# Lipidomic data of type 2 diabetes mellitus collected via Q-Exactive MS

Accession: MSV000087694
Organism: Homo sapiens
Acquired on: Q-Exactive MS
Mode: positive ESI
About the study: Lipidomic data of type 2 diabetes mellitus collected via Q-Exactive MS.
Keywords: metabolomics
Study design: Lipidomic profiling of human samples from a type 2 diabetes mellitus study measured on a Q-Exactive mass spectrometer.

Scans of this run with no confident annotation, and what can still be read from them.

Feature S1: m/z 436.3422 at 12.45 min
57.071 | 7 (C4H9+); 65.923 | 3; 71.086 | 23 (C5H11+); 89.060 | 5; 92.024 | 5; 102.861 | 3; 149.023 | 100 (C8H5O3+); 167.034 | 17 (C8H7O4+); 178.860 | 3; 279.158 | 6; 328.381 | 3
-> Ion C26H46NO4+, likely [M+NH4]+ of C26H42O4; structure open. Class: Benzene and substituted derivatives. (p = 0.92).
Candidates for C26H42O4 [M+NH4]+, with the chance of each: Dinonyl phthalate, CCCCCCCCCOC(=O)c1ccccc1C(=O)OCCCCCCCCC, p=11%; Octyl decyl phthalate, CCCCCCCCCCOC(=O)c1ccccc1C(=O)OCCCCCCCC, p=5%; 1-O-heptyl 2-O-undecyl benzene-1,2-dicarboxylate, CCCCCCCCCCCOC(=O)c1ccccc1C(=O)OCCCCCCC, p=4%; bis(2-ethylheptyl) benzene-1,2-dicarboxylate, CCCCCC(CC)COC(=O)c1ccccc1C(=O)OCC(CC)CCCCC, p=3%; something else, p=77%

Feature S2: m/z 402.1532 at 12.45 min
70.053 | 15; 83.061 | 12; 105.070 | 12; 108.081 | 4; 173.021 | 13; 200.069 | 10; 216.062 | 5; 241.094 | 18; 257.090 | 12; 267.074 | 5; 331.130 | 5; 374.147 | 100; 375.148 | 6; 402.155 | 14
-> By mass alone: 105.070 C8H9+, 83.061 C4H7N2+.

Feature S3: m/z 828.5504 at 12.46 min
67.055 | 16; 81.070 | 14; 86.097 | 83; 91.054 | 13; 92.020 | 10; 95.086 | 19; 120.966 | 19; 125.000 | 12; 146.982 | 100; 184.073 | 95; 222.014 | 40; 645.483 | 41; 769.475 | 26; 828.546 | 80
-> By mass alone: 95.086 C7H11+, 91.054 C7H7+, 86.097 C5H12N+, 81.070 C6H9+, 67.055 C5H7+.

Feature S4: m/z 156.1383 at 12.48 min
58.066 | 100 (C3H8N+); 70.066 | 3; 81.070 | 3; 96.081 | 8 (C6H10N+); 97.076 | 2; 98.097 | 90 (C6H12N+); 99.081 | 3; 99.100 | 3; 113.107 | 2; 114.953 | 5; 137.107 | 2; 156.138 | 62 (precursor)
-> Tentatively Triacetonamine, CC1(C)CC(=O)CC(C)(C)N1 (C9H17NO, [M+H]+). (p = 0.66).
Candidates for C9H17NO [M+H]+, with the chance of each: Triacetonamine, CC1(C)CC(=O)CC(C)(C)N1, p=66%; something else, p=34%

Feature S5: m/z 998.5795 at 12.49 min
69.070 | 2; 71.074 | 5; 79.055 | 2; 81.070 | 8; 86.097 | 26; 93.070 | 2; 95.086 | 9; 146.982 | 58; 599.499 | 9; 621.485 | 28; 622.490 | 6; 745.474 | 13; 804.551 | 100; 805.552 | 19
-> By mass alone: 95.086 C7H11+, 86.097 C5H12N+, 81.070 C6H9+. Often a marker: 86.097 (leucine or isoleucine immonium); isomers are possible.

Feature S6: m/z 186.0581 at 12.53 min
84.960 | 4; 88.022 | 1 (C3H6NS+); 92.024 | 1; 93.058 | 4 (C6H7N+•); 102.970 | 1; 106.065 | 15 (C7H8N+); 107.069 | 1; 125.000 | 1; 130.159 | 2; 168.047 | 5; 186.058 | 100 (precursor)
-> Ion formula probably C8H12NO2S+. The call may need more than this one scan. (p = 0.84)

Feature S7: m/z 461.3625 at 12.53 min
57.071 | 82 (C4H9+); 59.061 | 5; 71.086 | 100 (C5H11+); 85.102 | 96 (C6H13+); 92.021 | 19; 149.023 | 95 (C8H5O3+); 216.020 | 5
-> Tentatively CC(C)CCCCCCCCOC(=O)c1ccccc1C(=O)OCCCCCCCC(C)C or a related isomer (C29H48O4, [M+H]+). (p = 0.51).
Candidates for C29H48O4 [M+H]+, with the chance of each: CC(C)CCCCCCCCOC(=O)c1ccccc1C(=O)OCCCCCCCC(C)C, p=16%; 1-O-decyl 2-O-undecyl benzene-1,2-dicarboxylate, CCCCCCCCCCCOC(=O)c1ccccc1C(=O)OCCCCCCCCCC, p=8%; CC(C)CCCCCCCCCCOC(=O)c1ccccc1C(=O)OCCCCCC(C)C, p=5%; 1-O-decyl 2-O-(9-methyldecyl) benzene-1,2-dicarboxylate, CCCCCCCCCCOC(=O)c1ccccc1C(=O)OCCCCCCCCC(C)C, p=4%; 2-O-(8-methylnonyl) 1-O-undecyl benzene-1,2-dicarboxylate, CCCCCCCCCCCOC(=O)c1ccccc1C(=O)OCCCCCCCC(C)C, p=3%; something else, p=64%

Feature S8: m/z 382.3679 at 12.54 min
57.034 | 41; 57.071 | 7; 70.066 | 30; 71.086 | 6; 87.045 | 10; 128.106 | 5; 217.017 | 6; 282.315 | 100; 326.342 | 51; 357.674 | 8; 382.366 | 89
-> By mass alone: 87.045 C4H7O2+, 71.086 C5H11+, 70.066 C4H8N+. Often a marker: 70.066 (proline immonium); isomers are possible.

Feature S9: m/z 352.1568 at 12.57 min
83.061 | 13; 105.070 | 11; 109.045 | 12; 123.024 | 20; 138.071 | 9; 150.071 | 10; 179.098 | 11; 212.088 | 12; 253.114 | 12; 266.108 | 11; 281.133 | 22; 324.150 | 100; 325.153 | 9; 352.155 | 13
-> By mass alone: 105.070 C8H9+, 83.061 C4H7N2+.

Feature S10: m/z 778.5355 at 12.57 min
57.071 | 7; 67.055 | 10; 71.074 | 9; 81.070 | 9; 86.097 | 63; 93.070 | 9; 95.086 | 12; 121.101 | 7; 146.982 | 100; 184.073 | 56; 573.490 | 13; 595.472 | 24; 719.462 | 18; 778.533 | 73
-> By mass alone: 121.101 C9H13+, 95.086 C7H11+, 93.070 C7H9+, 86.097 C5H12N+, 81.070 C6H9+, 67.055 C5H7+, 57.071 C4H9+.

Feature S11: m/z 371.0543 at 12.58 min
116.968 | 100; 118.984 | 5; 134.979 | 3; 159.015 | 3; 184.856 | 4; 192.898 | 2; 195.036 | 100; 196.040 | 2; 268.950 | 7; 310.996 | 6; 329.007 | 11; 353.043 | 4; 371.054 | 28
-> Reads as metal adduct ion. (p = 0.78)

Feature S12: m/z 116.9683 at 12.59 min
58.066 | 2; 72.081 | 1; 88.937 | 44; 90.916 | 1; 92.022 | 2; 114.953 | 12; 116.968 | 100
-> Reads as inorganic or metal-containing ion. (p = 0.80)

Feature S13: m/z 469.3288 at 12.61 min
57.071 | 2 (C4H9+); 69.071 | 1 (C5H9+); 71.086 | 4 (C5H11+); 80.949 | 1; 81.071 | 1 (C6H9+); 85.102 | 2 (C6H13+); 95.086 | 1 (C7H11+); 101.060 | 1 (C5H9O2+); 329.174 | 1 (C18H26NaO4+); 469.329 | 100 (precursor)
-> Ion C28H46NaO4+, likely [M+Na]+ of C28H46O4; structure open. This scan alone may not settle the call. (p = 0.74).
Candidates for C28H46O4 [M+Na]+, with the chance of each: bis(2-propylheptyl) benzene-1,2-dicarboxylate, CCCCCC(CCC)COC(=O)c1ccccc1C(=O)OCC(CCC)CCCCC, p=18%; bis(2-ethyloctyl) benzene-1,2-dicarboxylate, CCCCCCC(CC)COC(=O)c1ccccc1C(=O)OCC(CC)CCCCCC, p=15%; bis(5-methyl-2-propan-2-ylhexyl) benzene-1,2-dicarboxylate, CC(C)CCC(COC(=O)c1ccccc1C(=O)OCC(CCC(C)C)C(C)C)C(C)C, p=5%; CCCCCC(CCC)COC(=O)c1ccccc1C(=O)OCC(CCC)CC(C)CC, p=4%; bis(4-methyl-2-propylhexyl) benzene-1,2-dicarboxylate, CCCC(COC(=O)c1ccccc1C(=O)OCC(CCC)CC(C)CC)CC(C)CC, p=3%; something else, p=55%

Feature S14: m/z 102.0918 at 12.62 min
53.003 | 22; 58.066 | 17 (C3H8N+); 59.050 | 100 (C3H7O+); 60.045 | 21 (C2H6NO+); 60.053 | 10; 60.082 | 5 (C3H10N+); 61.029 | 38; 67.990 | 3; 72.081 | 4 (C4H10N+); 74.097 | 37 (C4H12N+); 84.081 | 4 (C5H10N+); 84.089 | 5; 102.092 | 12 (precursor)
-> Ion formula probably C5H12NO+. (p = 0.90)

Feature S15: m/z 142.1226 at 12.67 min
58.066 | 36 (C3H8N+); 71.061 | 6; 72.045 | 4 (C3H6NO+); 84.081 | 100 (C5H10N+); 85.085 | 4; 99.081 | 2; 100.112 | 2; 142.123 | 63 (precursor)
-> Ion C8H16NO+, likely [M+H]+ of C8H15NO; structure open. (p = 0.72)
